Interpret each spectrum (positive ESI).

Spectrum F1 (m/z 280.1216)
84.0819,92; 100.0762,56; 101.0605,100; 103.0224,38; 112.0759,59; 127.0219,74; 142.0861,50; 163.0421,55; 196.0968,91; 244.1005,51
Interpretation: Ion formula probably C11H22NO5S+. Estimated probability 0.69. RT = 0.5 min.
Assigned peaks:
  84.0819 = C5H10N+
  100.0762 = C5H10NO+
  101.0605 = C5H9O2+
  112.0759 = C6H10NO+
  127.0219 = C6H7OS+
  142.0861 = C7H12NO2+
  163.0421 = C6H11O3S+
  196.0968 = C10H14NO3+ (CH8O2S lost)
  244.1005 = C11H18NO3S+ (2 H2O lost)

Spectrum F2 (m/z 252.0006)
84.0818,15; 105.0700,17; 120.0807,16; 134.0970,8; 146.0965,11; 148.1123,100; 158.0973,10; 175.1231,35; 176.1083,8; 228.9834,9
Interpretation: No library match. No formula scored well. RT = 1.2 min

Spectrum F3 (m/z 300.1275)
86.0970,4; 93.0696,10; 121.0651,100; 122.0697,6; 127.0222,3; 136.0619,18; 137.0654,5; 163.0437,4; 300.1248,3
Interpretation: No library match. No formula scored well. By mass alone: 136.0619 C5H6N5+, 121.0651 C8H9O+, 93.0696 C7H9+. Often a marker: 136.0619 (protonated adenine); isomers are possible. RT = 1.9 min

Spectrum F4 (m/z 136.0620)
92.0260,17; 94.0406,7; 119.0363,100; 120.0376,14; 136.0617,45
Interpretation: Ion formula probably C5H6N5+. Likely class: Imidazopyrimidines. This scan alone may not settle the call. Estimated probability 0.90. RT = 2.0 min.
Assigned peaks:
  94.0406 = C4H4N3+ (CH2N2 lost)
  119.0363 = C5H3N4+ (NH3 lost)
  136.0617 = C5H6N5+ (precursor)

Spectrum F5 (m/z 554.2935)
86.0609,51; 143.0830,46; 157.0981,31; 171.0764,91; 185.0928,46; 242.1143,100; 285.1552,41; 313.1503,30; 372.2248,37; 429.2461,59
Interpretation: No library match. No formula scored well. By mass alone: 171.0764 C7H11N2O3+. RT = 2.5 min

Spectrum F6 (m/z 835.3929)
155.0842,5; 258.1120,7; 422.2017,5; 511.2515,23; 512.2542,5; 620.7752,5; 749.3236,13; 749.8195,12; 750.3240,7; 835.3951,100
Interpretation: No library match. No formula scored well. RT = 2.5 min

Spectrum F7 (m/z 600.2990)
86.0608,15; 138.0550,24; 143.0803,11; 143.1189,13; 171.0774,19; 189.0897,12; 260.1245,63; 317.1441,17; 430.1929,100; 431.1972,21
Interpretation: Ion C25H42N7O10+, likely [M+H]+ of C25H41N7O10; structure open. This scan alone may not settle the call. Estimated probability 0.76. RT = 2.6 min.
Assigned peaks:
  86.0608 = C4H8NO+
  138.0550 = C7H8NO2+
  143.1189 = C7H15N2O+
  171.0774 = C7H11N2O3+
  189.0897 = C10H11N3O+•
  260.1245 = C10H18N3O5+
  317.1441 = C11H25O10+
  430.1929 = C17H28N5O8+

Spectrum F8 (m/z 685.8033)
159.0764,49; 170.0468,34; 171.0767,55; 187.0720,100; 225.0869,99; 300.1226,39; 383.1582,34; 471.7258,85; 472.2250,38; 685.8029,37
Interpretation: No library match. No formula scored well. By mass alone: 171.0767 C7H11N2O3+, 159.0764 C6H11N2O3+. RT = 2.7 min

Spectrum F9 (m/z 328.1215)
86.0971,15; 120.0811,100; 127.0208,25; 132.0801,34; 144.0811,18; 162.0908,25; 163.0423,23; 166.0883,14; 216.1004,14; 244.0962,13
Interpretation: Ion formula probably C15H22NO5S+. Estimated probability 0.57. RT = 2.8 min.
Assigned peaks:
  86.0971 = C5H12N+
  120.0811 = C8H10N+
  127.0208 = C6H7OS+
  132.0801 = C9H10N+
  144.0811 = C10H10N+
  162.0908 = C10H12NO+
  163.0423 = C6H11O3S+

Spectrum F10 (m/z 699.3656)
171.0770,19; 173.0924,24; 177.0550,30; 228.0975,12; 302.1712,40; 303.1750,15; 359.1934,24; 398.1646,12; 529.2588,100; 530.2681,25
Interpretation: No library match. Candidate ion formulas, none certain: C39H48FN6O5+, score 0.25. By mass alone: 173.0924 C7H13N2O3+, 171.0770 C7H11N2O3+. RT = 3.1 min

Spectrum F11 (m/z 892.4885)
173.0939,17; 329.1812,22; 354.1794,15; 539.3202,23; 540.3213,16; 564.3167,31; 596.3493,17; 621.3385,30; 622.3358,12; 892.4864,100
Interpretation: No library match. No formula scored well. RT = 3.3 min

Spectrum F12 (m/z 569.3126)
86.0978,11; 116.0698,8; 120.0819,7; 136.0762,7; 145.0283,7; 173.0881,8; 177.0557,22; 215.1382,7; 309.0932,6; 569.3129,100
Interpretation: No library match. No formula scored well. By mass alone: 136.0762 C8H10NO+. Often a marker: 136.0762 (tyrosine immonium); isomers are possible. RT = 3.5 min

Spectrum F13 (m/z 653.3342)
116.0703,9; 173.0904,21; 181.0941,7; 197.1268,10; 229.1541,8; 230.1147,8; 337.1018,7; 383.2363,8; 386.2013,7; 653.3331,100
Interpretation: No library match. No formula scored well. By mass alone: 116.0703 C5H10NO2+. RT = 3.5 min

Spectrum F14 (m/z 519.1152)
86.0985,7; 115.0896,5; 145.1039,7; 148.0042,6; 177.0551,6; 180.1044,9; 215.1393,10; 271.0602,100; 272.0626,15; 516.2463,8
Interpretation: [M+H]+ of C24H22O13; a weak lead is O=C(O)CC(=O)OCC1OC(Oc2cc(O)c3c(=O)cc(-c4ccc(O)cc4)oc3c2)C(O)C(O)C1O or something close to it. Estimated probability 0.57. RT = 3.9 min.
Possible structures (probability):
  Pelargonidin 3-O-(6-O-malonyl-glucoside), O=C(O)CC(=O)OCC1OC(Oc2cc3c(O)cc(O)cc3[o+]c2-c2ccc(O)cc2)C(O)C(O)C1O as [M]+ (0.10)
  O=C(O)CC(=O)OCC1OC(Oc2cc(O)c3c(=O)cc(-c4ccc(O)cc4)oc3c2)C(O)C(O)C1O as [M+H]+ (0.03)
  not listed (0.87)
Assigned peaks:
  177.0551 = C10H9O3+
  271.0602 = C15H11O5+

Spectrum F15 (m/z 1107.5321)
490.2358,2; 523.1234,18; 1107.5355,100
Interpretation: The ion is C54H84NaO22+. This ion alone may not settle the call. RT = 5.6 min

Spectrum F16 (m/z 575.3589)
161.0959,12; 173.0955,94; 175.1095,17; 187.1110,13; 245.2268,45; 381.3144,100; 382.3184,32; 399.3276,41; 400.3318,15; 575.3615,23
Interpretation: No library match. No formula scored well. Neutral losses: C6H8O6 to 399.3276. RT = 7.1 min

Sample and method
Sample origin: Acinonyx jubatus
Instrument: maXis
Study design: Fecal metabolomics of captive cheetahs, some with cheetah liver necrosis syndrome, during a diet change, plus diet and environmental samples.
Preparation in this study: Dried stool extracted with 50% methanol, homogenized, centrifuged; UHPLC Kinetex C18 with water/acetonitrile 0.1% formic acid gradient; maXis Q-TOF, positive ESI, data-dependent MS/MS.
Sample: material: feces; treatment: pre-transition diet; health: unhealthy (liver necrosis syndrome or other condition)
Dataset: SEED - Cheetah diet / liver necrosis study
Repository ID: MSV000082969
